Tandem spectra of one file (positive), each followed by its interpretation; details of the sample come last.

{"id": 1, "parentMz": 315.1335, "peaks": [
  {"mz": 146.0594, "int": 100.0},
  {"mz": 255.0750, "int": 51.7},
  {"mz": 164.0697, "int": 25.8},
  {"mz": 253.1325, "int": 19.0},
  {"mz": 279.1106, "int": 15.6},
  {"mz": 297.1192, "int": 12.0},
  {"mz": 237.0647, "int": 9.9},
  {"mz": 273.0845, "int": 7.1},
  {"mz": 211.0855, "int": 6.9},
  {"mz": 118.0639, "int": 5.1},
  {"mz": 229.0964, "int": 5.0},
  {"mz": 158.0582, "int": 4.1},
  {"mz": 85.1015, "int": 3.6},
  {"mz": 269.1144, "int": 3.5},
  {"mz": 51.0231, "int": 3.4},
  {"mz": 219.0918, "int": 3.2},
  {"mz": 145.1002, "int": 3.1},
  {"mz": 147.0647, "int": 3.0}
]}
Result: C17H19N2O4+; most likely C17H18N2O4 as [M+H]+. No structure assigned.
Assigned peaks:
  m/z 279.1106 C17H15N2O2+ loss of 2 H2O
  m/z 273.0845 C14H13N2O4+ loss of C3H6
  m/z 255.0750 C14H11N2O3+ loss of C3H8O
  m/z 253.1325 C16H17N2O+ loss of CH2O3
  m/z 237.0647 C14H9N2O2+ loss of C3H10O2
  m/z 229.0964 C13H13N2O2+ loss of C4H6O2
  m/z 211.0855 C13H11N2O+ loss of C4H8O3
  m/z 164.0697 C9H10NO2+ loss of C8H9NO2
  m/z 146.0594 C9H8NO+ loss of C8H11NO3
  m/z 118.0639 C8H8N+ loss of C9H11NO4

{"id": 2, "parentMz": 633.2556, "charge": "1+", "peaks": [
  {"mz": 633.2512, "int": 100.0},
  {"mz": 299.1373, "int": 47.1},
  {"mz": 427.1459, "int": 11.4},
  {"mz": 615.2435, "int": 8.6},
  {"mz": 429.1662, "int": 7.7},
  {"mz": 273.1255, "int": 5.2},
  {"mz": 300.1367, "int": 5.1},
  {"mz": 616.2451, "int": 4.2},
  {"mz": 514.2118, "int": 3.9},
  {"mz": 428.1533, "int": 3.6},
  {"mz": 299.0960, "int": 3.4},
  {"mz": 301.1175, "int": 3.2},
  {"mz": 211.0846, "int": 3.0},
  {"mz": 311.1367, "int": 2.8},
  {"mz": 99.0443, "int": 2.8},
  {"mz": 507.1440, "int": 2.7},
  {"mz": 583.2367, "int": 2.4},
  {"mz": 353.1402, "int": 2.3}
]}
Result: Tentative composition C33H37N4O9+. The call may need more than this one scan.
Assigned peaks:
  m/z 633.2512 C33H37N4O9+ (precursor)
  m/z 615.2435 C33H35N4O8+ loss of H2O
  m/z 583.2367 C29H35N4O9+ loss of C4H2
  m/z 507.1440 C31H23O7+ loss of C2H14N4O2
  m/z 301.1175 C16H17N2O4+
  m/z 300.1367 C21H18NO+
  m/z 299.1373 C17H19N2O3+
  m/z 211.0846 C13H11N2O+
  m/z 99.0443 C5H7O2+

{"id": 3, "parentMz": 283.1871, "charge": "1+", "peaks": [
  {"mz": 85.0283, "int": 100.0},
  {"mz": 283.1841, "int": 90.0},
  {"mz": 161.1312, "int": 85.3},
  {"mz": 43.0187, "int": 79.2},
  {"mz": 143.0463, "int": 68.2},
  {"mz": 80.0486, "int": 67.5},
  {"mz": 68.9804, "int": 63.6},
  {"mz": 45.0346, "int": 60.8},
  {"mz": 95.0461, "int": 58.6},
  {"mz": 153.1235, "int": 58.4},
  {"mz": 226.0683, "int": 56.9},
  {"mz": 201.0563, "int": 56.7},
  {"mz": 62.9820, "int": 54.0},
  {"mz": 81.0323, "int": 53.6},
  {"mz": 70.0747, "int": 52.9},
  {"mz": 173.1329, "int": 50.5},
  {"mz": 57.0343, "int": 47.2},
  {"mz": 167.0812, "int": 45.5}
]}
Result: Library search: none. Formula: undetermined. Fragments with one fitting formula: 57.0343 C3H5O+, 45.0346 C2H5O+, 43.0187 C2H3O+.

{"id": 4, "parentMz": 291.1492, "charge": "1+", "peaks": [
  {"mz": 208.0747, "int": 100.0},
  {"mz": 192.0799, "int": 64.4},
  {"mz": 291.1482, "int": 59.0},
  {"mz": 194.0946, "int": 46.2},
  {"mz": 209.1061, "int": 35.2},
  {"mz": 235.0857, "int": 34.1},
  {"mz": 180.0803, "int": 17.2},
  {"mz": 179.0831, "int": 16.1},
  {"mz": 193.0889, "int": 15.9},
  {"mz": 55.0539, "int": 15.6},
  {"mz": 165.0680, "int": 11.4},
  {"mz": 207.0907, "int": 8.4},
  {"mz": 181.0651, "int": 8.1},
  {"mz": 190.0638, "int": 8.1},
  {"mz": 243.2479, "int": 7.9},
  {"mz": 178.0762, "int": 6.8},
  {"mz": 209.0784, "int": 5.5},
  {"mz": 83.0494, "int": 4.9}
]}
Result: Tentative composition C19H19N2O+.
Assigned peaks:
  m/z 291.1482 C19H19N2O+ (precursor)
  m/z 235.0857 C15H11N2O+ loss of C4H8
  m/z 209.1061 C14H13N2+ loss of C5H6O
  m/z 208.0747 C14H10NO+ loss of C5H9N
  m/z 207.0907 C14H11N2+ loss of C5H8O
  m/z 194.0946 C14H12N+ loss of C5H7NO
  m/z 193.0889 C14H11N+•
  m/z 192.0799 C14H10N+ loss of C5H9NO
  m/z 190.0638 C14H8N+ loss of C5H11NO
  m/z 181.0651 C13H9O+ loss of C6H10N2
  m/z 180.0803 C13H10N+ loss of C6H9NO
  m/z 83.0494 C5H7O+
  m/z 55.0539 C4H7+

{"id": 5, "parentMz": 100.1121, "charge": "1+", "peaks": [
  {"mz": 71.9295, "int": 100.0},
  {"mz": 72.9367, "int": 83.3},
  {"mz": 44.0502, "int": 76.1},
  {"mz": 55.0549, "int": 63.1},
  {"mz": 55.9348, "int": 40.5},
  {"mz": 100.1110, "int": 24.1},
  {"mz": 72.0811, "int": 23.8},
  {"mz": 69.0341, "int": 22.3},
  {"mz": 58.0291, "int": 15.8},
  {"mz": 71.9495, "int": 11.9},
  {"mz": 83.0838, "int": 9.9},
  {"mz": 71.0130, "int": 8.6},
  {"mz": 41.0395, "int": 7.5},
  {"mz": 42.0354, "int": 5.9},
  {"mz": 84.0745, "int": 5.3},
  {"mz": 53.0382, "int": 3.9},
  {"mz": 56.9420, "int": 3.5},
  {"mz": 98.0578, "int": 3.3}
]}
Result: C6H14N+; most likely C6H13N as [M+H]+. No structure assigned. Some main peaks are unassigned, so the spectrum may be mixed.

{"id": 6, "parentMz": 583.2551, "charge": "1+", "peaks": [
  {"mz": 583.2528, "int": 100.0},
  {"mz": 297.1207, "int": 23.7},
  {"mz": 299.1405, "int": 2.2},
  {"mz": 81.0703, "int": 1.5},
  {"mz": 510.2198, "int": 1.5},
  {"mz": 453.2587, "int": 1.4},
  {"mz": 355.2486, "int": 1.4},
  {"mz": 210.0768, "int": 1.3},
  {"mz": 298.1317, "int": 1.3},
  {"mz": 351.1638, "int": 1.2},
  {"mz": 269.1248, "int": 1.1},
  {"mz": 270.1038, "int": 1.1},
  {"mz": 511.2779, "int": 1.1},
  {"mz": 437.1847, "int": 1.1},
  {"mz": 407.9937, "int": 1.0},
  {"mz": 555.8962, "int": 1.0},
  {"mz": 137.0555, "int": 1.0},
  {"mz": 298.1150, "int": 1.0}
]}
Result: C33H35N4O6+; most likely C33H34N4O6 as [M+H]+. No structure assigned.
Assigned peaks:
  m/z 583.2528 C33H35N4O6+ (precursor)
  m/z 437.1847 C28H25N2O3+ loss of C5H10N2O3
  m/z 351.1638 C16H23N4O5+
  m/z 298.1317 C20H16N3+
  m/z 269.1248 C11H17N4O4+
  m/z 210.0768 C10H12NO4+
  m/z 137.0555 C3H9N2O4+
  m/z 81.0703 C6H9+

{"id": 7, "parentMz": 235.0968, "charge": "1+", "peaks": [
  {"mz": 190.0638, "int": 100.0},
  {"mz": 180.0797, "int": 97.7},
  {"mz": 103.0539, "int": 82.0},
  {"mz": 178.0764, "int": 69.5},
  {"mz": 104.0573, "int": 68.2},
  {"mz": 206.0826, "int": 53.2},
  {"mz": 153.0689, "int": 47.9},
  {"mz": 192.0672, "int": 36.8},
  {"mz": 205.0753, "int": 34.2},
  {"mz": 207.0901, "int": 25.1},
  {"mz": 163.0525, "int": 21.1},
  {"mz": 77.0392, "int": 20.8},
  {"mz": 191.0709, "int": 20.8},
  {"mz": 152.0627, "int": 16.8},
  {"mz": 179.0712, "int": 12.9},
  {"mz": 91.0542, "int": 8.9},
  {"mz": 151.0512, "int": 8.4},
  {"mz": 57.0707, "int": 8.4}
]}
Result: C14H11N4+; most likely C14H10N4 as [M+H]+. No structure assigned.

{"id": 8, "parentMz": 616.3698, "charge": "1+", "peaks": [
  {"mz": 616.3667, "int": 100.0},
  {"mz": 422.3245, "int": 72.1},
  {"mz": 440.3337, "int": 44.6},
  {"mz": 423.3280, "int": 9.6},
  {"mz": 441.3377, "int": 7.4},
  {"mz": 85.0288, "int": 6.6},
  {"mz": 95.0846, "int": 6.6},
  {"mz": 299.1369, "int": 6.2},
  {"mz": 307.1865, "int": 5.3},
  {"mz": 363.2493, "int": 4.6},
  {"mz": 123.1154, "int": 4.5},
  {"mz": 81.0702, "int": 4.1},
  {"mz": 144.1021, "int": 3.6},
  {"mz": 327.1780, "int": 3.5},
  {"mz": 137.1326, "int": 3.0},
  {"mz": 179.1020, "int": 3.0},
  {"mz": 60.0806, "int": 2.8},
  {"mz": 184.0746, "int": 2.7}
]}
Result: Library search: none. Formula candidates: C31H54NO11+ (89% of fragment height). Losses from the precursor: C6H8O6 to 440.3337. Fragments with one fitting formula: 85.0288 C4H5O2+, 81.0702 C6H9+.

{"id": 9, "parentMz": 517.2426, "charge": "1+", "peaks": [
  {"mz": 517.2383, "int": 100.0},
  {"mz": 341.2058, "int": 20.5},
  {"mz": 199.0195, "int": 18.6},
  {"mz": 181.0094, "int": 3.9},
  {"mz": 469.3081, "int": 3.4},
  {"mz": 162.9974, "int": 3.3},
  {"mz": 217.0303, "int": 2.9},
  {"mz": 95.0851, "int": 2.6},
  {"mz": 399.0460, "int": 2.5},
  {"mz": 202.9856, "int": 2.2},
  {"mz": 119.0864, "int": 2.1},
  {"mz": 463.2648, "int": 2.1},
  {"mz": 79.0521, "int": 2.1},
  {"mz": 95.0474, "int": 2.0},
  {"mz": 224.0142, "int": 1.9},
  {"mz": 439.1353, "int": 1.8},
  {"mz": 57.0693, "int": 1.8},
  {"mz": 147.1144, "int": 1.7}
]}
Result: Tentative composition C26H38NaO9+.
Assigned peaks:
  m/z 517.2383 C26H38NaO9+ (precursor)
  m/z 341.2058 C20H30NaO3+ loss of C6H8O6
  m/z 217.0303 C6H10NaO7+
  m/z 199.0195 C6H8NaO6+
  m/z 181.0094 C6H6NaO5+
  m/z 119.0864 C9H11+
  m/z 95.0851 C7H11+
  m/z 95.0474 C4H8NaO+
  m/z 57.0693 C4H9+

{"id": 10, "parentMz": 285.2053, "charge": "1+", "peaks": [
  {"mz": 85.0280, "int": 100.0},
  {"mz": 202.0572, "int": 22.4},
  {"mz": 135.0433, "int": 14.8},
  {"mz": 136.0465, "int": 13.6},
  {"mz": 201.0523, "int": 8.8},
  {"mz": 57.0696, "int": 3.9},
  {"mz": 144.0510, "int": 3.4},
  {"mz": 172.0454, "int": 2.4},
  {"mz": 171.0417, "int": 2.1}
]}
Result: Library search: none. Formula candidates: C16H29O4+ (46% of fragment height). Fragments with one fitting formula: 85.0280 C4H5O2+.

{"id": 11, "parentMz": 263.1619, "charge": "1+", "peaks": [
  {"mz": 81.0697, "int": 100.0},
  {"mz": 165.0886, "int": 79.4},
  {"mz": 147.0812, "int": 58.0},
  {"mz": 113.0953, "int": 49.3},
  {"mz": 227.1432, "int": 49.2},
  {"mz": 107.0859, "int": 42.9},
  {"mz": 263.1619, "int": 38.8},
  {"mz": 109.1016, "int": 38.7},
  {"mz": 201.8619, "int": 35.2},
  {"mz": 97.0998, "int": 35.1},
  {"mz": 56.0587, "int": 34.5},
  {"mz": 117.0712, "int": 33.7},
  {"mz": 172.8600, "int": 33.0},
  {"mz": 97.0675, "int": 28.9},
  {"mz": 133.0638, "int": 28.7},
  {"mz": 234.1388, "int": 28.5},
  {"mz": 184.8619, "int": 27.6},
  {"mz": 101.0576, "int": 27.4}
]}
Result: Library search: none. Formula: undetermined. Fragments with one fitting formula: 109.1016 C8H13+, 107.0859 C8H11+, 97.0998 C7H13+, 81.0697 C6H9+.

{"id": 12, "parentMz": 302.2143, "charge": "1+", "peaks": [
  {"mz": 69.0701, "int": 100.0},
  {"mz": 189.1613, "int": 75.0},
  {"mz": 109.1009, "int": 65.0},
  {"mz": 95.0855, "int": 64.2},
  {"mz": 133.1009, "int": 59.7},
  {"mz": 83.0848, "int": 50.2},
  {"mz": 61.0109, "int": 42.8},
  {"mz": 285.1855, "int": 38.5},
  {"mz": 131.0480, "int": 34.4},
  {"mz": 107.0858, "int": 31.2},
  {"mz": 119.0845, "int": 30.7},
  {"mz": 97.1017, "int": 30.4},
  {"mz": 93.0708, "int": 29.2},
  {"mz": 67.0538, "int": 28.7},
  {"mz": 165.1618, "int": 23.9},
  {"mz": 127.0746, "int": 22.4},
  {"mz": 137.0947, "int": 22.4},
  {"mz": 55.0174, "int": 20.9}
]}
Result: Tentative composition C16H32NO2S+.
Assigned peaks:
  m/z 285.1855 C16H29O2S+ loss of NH3
  m/z 137.0947 C9H13O+ loss of C7H19NOS
  m/z 133.1009 C10H13+ loss of C6H19NO2S
  m/z 127.0746 C7H11O2+ loss of C9H21NS
  m/z 119.0845 C9H11+ loss of C7H21NO2S
  m/z 109.1009 C8H13+ loss of C8H19NO2S
  m/z 107.0858 C8H11+ loss of C8H21NO2S
  m/z 97.1017 C7H13+
  m/z 95.0855 C7H11+
  m/z 93.0708 C7H9+
  m/z 83.0848 C6H11+
  m/z 69.0701 C5H9+
  m/z 67.0538 C5H7+
  m/z 61.0109 C2H5S+
  m/z 55.0174 C3H3O+

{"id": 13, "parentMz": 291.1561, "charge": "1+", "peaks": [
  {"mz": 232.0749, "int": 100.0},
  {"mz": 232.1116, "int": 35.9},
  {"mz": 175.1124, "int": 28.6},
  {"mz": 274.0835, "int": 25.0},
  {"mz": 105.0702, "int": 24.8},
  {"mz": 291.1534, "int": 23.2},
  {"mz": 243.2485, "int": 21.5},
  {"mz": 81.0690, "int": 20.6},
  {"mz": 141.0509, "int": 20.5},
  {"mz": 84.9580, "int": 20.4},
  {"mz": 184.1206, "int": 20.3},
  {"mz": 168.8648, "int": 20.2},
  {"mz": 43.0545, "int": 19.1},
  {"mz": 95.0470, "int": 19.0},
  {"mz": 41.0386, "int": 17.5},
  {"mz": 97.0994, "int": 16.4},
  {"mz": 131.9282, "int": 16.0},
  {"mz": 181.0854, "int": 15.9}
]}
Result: Tentative composition C15H24NaO4+. This scan alone may not settle the call.

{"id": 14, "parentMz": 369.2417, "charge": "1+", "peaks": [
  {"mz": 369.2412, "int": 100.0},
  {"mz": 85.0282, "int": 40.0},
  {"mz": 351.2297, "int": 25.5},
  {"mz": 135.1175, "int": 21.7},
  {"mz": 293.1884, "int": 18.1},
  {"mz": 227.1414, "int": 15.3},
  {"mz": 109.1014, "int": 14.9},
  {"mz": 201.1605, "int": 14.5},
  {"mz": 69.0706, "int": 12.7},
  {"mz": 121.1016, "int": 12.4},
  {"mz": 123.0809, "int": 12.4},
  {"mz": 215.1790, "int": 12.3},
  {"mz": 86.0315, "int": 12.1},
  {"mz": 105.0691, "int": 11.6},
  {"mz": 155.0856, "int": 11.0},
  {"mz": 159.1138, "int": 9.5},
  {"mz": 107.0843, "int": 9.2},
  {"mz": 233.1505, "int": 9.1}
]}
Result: Tentative composition C24H33O3+.
Assigned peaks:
  m/z 369.2412 C24H33O3+ (precursor)
  m/z 351.2297 C24H31O2+ loss of H2O
  m/z 293.1884 C21H25O+ loss of C3H8O2
  m/z 227.1414 C16H19O+ loss of C8H14O2
  m/z 215.1790 C16H23+ loss of C8H10O3
  m/z 155.0856 C12H11+
  m/z 135.1175 C10H15+
  m/z 123.0809 C8H11O+
  m/z 121.1016 C9H13+
  m/z 109.1014 C8H13+
  m/z 107.0843 C8H11+
  m/z 105.0691 C8H9+
  m/z 85.0282 C4H5O2+
  m/z 69.0706 C5H9+
Candidates, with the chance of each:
  Medroxyprogesterone acetate, CC(=O)OC1(C(C)=O)CCC2C3CC(C)C4=CC(=O)CCC4(C)C3CCC21C as [M+H-H2O]+ (10%)
  Proligestone, CCC1OC2(C(C)=O)CCC3(O1)C1CCC4=CC(=O)CCC4(C)C1CCC23C as [M+H-H2O]+ (4%)
  CC(C=O)C1=CCC2C3CCC4=CC(C=O)CCC4(C)C3C(C=O)CC12C as [M+H]+ (3%)
  something else (83%)

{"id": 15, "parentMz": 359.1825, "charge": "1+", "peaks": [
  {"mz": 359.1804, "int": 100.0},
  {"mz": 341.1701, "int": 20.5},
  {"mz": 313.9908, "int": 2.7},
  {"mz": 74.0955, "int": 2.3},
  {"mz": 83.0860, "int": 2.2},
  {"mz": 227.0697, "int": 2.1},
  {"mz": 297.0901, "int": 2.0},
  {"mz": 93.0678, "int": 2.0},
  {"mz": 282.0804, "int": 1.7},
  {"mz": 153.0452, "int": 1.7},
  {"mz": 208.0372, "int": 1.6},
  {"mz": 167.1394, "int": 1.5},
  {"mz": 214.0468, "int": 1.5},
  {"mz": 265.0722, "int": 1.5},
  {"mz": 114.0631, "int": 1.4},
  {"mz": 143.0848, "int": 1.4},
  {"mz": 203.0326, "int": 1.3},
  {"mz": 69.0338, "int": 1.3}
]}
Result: Tentative composition C19H28NaO5+.
Assigned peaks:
  m/z 359.1804 C19H28NaO5+ (precursor)
  m/z 341.1701 C19H26NaO4+ loss of H2O
  m/z 203.0326 C9H8NaO4+ loss of C10H20O
  m/z 167.1394 C9H20NaO+ loss of C10H8O4
  m/z 143.0848 C11H11+
  m/z 83.0860 C6H11+
  m/z 69.0338 C4H5O+

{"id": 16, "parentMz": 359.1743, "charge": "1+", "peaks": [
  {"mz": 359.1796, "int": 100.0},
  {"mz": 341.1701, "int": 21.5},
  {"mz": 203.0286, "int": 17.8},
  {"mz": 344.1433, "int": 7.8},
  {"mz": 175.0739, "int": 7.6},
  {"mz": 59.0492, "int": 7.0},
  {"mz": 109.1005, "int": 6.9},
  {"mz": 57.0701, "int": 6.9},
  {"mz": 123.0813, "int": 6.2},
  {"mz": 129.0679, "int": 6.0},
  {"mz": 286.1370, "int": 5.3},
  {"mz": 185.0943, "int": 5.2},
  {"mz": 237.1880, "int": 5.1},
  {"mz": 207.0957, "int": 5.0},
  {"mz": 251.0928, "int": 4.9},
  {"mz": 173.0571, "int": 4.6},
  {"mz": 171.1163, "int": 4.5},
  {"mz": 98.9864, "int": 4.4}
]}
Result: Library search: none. Formula: undetermined. Fragments with one fitting formula: 171.1163 C13H15+, 123.0813 C8H11O+, 109.1005 C8H13+, 59.0492 C3H7O+, 57.0701 C4H9+.

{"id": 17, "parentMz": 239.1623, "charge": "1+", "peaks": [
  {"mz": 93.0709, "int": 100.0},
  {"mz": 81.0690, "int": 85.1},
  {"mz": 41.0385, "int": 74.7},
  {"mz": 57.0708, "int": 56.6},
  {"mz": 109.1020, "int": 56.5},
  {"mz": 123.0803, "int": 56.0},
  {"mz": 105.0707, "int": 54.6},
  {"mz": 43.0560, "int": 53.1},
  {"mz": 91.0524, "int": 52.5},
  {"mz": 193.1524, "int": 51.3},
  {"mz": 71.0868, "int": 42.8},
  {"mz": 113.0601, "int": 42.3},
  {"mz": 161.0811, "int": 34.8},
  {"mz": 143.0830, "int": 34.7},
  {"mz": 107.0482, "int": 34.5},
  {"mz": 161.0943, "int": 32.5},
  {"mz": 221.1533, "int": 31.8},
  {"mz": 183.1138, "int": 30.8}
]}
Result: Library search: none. Formula candidates: C14H23O3+ (55% of fragment height). Assuming C14H23O3+: peaks explained: 221.1533 C14H21O2+, 123.0803 C8H11O+, 113.0601 C6H9O2+, 109.1020 C8H13+, 107.0482 C7H7O+, 105.0707 C8H9+, 93.0709 C7H9+, 81.0690 C6H9+, 57.0708 C4H9+, 41.0385 C3H5+.

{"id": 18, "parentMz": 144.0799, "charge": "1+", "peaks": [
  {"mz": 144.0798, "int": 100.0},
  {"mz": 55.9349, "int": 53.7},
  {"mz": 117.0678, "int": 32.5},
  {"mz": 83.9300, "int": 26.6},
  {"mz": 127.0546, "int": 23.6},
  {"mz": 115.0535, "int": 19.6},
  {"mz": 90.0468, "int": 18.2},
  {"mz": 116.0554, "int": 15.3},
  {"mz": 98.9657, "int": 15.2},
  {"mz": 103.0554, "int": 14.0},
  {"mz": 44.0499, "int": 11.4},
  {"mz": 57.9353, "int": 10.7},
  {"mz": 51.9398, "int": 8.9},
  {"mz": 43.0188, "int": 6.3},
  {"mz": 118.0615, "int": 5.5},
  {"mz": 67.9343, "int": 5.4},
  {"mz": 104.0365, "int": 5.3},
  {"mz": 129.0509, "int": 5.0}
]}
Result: Ion formula C10H10N+; adduct and structure open.

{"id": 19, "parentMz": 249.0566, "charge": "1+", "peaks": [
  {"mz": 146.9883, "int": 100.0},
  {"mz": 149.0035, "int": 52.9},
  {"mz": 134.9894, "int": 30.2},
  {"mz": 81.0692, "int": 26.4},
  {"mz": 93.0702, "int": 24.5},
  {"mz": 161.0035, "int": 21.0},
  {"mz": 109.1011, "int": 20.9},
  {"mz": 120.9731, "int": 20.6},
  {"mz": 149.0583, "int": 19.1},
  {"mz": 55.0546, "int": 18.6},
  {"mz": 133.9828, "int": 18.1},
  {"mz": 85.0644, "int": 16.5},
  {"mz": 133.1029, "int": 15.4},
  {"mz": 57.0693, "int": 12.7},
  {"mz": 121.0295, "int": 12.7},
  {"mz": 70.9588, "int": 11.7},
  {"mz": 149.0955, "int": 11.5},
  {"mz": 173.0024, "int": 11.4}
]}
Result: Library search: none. Formula: undetermined. Fragments with one fitting formula: 93.0702 C7H9+, 55.0546 C4H7+.

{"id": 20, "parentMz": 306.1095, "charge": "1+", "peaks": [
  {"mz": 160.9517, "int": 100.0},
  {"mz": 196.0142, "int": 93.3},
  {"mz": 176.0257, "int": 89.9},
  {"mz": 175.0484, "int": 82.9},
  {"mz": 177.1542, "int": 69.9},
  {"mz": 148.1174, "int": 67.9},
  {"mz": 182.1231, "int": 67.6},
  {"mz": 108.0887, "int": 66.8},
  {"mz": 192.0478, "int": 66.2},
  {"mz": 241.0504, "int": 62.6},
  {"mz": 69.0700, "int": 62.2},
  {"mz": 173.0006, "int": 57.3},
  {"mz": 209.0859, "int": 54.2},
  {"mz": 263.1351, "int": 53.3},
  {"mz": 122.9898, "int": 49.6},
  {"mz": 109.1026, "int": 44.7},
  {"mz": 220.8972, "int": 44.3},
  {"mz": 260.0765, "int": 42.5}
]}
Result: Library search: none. Formula candidates: C12H21NO6P+ (44% of fragment height). Fragments with one fitting formula: 69.0700 C5H9+.

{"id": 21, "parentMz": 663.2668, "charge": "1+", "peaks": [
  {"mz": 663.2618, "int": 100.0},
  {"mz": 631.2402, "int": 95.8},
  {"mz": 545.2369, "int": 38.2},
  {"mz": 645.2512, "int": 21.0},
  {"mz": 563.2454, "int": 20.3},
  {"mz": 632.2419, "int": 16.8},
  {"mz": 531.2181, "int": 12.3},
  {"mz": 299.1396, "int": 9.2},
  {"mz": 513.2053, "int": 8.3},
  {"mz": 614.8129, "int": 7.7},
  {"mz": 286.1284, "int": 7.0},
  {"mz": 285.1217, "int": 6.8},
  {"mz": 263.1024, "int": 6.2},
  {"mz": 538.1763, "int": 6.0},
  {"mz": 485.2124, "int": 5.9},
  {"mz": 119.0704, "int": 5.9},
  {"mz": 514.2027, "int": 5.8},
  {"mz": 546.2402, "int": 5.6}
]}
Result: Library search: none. Formula: undetermined. Losses from the precursor: CH4O to 631.2402. Fragments with one fitting formula: 119.0704 C5H11O3+.

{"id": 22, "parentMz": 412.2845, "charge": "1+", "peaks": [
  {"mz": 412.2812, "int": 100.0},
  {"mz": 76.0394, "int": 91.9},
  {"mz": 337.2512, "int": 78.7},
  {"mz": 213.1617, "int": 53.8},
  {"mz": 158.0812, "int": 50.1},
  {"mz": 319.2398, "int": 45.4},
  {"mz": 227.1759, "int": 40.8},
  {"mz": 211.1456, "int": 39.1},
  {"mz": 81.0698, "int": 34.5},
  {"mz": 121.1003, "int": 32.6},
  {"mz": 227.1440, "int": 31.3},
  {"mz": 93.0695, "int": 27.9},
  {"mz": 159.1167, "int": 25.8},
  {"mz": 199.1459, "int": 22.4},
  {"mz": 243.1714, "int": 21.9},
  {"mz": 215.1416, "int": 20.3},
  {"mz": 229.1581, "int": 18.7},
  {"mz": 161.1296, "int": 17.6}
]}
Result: C26H38NO3+; most likely C26H41NO5 as [M+H-2H2O]+. No structure assigned.
Assigned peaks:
  m/z 412.2812 C26H38NO3+ (precursor)
  m/z 337.2512 C24H33O+ loss of C2H5NO2
  m/z 319.2398 C24H31+ loss of C2H7NO3
  m/z 229.1581 C16H21O+ loss of C10H17NO2
  m/z 227.1440 C16H19O+ loss of C10H19NO2
  m/z 215.1416 C15H19O+ loss of C11H19NO2
  m/z 213.1617 C16H21+ loss of C10H17NO3
  m/z 159.1167 C12H15+
  m/z 158.0812 C7H12NO3+
  m/z 121.1003 C9H13+
  m/z 93.0695 C7H9+
  m/z 81.0698 C6H9+
  m/z 76.0394 C2H6NO2+

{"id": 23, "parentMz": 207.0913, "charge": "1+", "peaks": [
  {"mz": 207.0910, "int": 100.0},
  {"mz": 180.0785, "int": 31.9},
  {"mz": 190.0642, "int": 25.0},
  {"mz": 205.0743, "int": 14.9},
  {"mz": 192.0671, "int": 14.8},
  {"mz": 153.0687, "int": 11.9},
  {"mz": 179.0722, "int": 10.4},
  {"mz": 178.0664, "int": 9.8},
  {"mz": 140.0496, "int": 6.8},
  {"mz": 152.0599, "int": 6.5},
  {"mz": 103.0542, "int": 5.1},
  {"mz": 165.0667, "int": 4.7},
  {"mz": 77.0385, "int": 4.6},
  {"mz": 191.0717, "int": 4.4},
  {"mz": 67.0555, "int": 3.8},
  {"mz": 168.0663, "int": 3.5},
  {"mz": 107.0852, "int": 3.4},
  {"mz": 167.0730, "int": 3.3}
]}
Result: C14H11N2+; most likely C14H10N2 as [M+H]+. No structure assigned.
Assigned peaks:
  m/z 207.0910 C14H11N2+ (precursor)
  m/z 192.0671 C13H8N2+•
  m/z 191.0717 C14H9N+•
  m/z 190.0642 C14H8N+ loss of NH3
  m/z 179.0722 C13H9N+•
  m/z 167.0730 C12H9N+•
  m/z 153.0687 C12H9+ loss of C2H2N2
  m/z 140.0496 C10H6N+ loss of C4H5N
  m/z 103.0542 C8H7+ loss of C6H4N2
  m/z 77.0385 C6H5+ loss of C8H6N2

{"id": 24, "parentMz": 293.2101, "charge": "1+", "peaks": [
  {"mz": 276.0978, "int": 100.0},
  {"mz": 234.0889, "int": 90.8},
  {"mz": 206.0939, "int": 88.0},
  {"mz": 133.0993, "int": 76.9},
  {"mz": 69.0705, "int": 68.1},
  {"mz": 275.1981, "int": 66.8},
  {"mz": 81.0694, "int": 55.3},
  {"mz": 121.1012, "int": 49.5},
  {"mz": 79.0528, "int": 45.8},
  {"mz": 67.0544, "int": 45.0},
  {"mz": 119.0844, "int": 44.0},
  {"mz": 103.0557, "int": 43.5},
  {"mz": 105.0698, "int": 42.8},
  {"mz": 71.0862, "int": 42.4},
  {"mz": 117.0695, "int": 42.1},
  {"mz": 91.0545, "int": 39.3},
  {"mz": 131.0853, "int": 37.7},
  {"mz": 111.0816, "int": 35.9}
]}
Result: C18H29O3+; most likely C18H28O3 as [M+H]+. No structure assigned.
Assigned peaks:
  m/z 275.1981 C18H27O2+ loss of H2O
  m/z 131.0853 C10H11+ loss of C8H18O3
  m/z 121.1012 C9H13+ loss of C9H16O3
  m/z 119.0844 C9H11+ loss of C9H18O3
  m/z 117.0695 C9H9+ loss of C9H20O3
  m/z 105.0698 C8H9+ loss of C10H20O3
  m/z 91.0545 C7H7+
  m/z 81.0694 C6H9+
  m/z 79.0528 C6H7+
  m/z 71.0862 C5H11+
  m/z 69.0705 C5H9+
  m/z 67.0544 C5H7+

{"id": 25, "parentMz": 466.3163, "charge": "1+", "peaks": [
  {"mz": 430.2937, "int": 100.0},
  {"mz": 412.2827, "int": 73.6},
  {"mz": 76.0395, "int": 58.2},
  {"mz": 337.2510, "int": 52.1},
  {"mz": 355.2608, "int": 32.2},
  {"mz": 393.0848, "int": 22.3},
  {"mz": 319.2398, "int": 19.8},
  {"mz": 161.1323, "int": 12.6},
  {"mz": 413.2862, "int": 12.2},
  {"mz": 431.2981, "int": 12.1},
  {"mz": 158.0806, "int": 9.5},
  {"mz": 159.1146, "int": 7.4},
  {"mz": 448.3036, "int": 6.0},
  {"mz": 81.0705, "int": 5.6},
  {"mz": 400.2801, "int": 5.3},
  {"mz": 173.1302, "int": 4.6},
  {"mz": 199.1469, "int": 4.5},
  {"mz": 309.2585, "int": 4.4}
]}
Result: Tentatively glycohyocholic acid, CC(CCC(=O)NCC(=O)O)C1CCC2C3C(O)C(O)C4CC(O)CCC4(C)C3CCC12C (C26H43NO6, [M+H]+). Class: Steroids and steroid derivatives.
Assigned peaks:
  m/z 448.3036 C26H42NO5+ loss of H2O
  m/z 430.2937 C26H40NO4+ loss of 2 H2O
  m/z 412.2827 C26H38NO3+ loss of 3 H2O
  m/z 355.2608 C24H35O2+ loss of C2H9NO4
  m/z 337.2510 C24H33O+ loss of C2H11NO5
  m/z 319.2398 C24H31+ loss of C2H13NO6
  m/z 309.2585 C23H33+ loss of C3H11NO6
  m/z 199.1469 C15H19+
  m/z 161.1323 C12H17+
  m/z 158.0806 C7H12NO3+
  m/z 81.0705 C6H9+
  m/z 76.0395 C2H6NO2+
Candidates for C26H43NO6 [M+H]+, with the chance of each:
  glycohyocholic acid, CC(CCC(=O)NCC(=O)O)C1CCC2C3C(O)C(O)C4CC(O)CCC4(C)C3CCC12C (66%)
  something else (34%)

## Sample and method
Sample origin: Homo sapiens
Acquired on: 6545 Q-TOF LC/MS
Study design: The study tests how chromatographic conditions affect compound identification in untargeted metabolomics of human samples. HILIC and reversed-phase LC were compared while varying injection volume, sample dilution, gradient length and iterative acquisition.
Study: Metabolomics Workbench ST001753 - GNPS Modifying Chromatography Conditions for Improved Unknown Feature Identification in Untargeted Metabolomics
